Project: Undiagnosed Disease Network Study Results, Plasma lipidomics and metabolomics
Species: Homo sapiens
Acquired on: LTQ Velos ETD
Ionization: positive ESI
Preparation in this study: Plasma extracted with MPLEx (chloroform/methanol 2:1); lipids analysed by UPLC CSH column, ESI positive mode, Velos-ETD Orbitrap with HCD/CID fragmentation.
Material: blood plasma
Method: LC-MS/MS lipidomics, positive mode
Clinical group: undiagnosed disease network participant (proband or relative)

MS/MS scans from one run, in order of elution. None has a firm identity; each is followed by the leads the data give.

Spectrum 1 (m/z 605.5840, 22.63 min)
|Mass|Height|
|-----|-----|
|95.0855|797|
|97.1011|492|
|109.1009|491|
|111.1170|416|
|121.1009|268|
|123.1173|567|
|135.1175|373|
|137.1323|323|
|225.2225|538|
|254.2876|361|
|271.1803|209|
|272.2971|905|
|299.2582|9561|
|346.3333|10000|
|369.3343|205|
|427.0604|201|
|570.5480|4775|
Likely inorganic or metal-containing ion. A better scan would help confirm this.

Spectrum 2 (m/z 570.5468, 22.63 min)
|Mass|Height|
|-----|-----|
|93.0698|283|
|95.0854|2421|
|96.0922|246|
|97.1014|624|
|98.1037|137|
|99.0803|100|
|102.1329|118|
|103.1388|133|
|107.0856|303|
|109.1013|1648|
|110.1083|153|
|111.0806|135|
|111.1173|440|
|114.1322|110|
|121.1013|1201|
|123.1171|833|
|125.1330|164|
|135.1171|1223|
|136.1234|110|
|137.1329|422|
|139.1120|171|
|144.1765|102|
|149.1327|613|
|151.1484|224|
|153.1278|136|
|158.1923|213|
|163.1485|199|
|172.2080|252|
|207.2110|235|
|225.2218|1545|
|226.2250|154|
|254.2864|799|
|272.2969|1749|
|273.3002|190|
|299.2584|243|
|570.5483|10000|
Low-mass fragments fit 149.1327 C11H17+, 135.1171 C10H15+, 123.1171 C9H15+, 121.1013 C9H13+, 111.1173 C8H15+, 109.1013 C8H13+, 97.1014 C7H13+, 95.0854 C7H11+.

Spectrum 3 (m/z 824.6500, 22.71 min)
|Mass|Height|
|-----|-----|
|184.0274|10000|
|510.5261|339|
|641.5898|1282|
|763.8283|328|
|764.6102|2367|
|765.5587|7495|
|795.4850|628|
Best ion formula, uncertain: C48H91NO7P+.

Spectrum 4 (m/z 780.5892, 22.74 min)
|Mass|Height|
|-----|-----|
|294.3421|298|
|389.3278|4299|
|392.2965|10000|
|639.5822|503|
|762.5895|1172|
Best ion formula, uncertain: C45H83NO7P+. A better scan would help confirm this.

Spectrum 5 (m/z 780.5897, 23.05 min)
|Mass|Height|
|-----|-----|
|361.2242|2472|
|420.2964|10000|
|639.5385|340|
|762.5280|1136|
Best ion formula, uncertain: C45H83NO7P+.

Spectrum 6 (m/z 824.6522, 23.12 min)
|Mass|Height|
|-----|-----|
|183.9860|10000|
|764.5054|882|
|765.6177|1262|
Best ion formula, uncertain: C48H91NO7P+. A better scan would help confirm this.

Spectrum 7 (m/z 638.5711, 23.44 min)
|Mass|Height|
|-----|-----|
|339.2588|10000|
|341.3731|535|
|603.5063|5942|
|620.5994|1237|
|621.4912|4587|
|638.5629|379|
Composition C39H76NO5+; not identified further. A better scan would help confirm this. Some main peaks are unassigned, so the spectrum may be mixed.

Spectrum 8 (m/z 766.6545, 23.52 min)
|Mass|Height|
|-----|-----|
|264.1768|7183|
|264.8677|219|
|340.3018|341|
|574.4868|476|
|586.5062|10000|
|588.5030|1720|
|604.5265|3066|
C46H88NO7+; most likely C46H89NO8 as [M+H-H2O]+. No structure assigned. A better scan would help confirm this.

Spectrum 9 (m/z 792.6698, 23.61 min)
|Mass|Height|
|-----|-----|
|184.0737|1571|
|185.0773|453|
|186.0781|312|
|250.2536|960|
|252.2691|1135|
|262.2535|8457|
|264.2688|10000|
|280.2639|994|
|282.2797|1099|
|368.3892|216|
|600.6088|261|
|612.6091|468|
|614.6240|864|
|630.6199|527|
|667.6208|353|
A weak lead: HexCer 42:2;O2, C48H91NO8, [M+H-H2O]+.

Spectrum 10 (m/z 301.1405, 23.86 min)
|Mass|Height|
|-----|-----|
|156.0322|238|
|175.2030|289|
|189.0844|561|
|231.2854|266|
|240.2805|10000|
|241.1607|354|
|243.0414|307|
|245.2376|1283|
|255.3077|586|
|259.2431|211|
Composition C16H22NaO4+; not identified further. Another ion of the same compound would help confirm this. Some main peaks are unassigned, so the spectrum may be mixed.

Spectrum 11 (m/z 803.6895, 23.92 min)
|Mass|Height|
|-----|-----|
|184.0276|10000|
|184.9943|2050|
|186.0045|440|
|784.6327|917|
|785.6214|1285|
Best ion formula, uncertain: C46H94N2O6P+. What was isolated is the M+2 isotope of that ion.

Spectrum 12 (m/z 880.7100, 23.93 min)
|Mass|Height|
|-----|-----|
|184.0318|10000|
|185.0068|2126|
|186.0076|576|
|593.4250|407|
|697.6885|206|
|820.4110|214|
A weak lead: PC O-44:4, C52H98NO7P, [M+H]+. A better scan would help confirm this.

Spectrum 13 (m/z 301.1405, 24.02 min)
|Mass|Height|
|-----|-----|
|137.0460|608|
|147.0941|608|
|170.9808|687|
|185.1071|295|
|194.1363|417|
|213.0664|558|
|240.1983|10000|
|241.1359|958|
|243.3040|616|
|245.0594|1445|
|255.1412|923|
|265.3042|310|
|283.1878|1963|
Composition C16H22NaO4+; not identified further. Another ion of the same compound would help confirm this. Some main peaks are unassigned, so the spectrum may be mixed.

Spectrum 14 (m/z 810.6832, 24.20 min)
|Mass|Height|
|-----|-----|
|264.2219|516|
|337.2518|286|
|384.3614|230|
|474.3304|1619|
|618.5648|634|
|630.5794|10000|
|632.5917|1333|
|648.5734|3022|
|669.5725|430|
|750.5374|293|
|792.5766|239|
Composition C48H92NO8+; not identified further. Likely class: Sphingolipids. A better scan would help confirm this.

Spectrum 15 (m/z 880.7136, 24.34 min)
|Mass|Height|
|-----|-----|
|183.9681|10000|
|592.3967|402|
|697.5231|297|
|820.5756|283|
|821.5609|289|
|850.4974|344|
Best ion formula, uncertain: C52H99NO7P+. A better scan would help confirm this. Some main peaks are unassigned, so the spectrum may be mixed.

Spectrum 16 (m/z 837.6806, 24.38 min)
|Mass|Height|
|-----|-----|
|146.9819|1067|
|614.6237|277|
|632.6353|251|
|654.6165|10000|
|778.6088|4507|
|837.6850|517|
Probably SM 42:1;O2, C47H95N2O6P, as [M+Na]+.
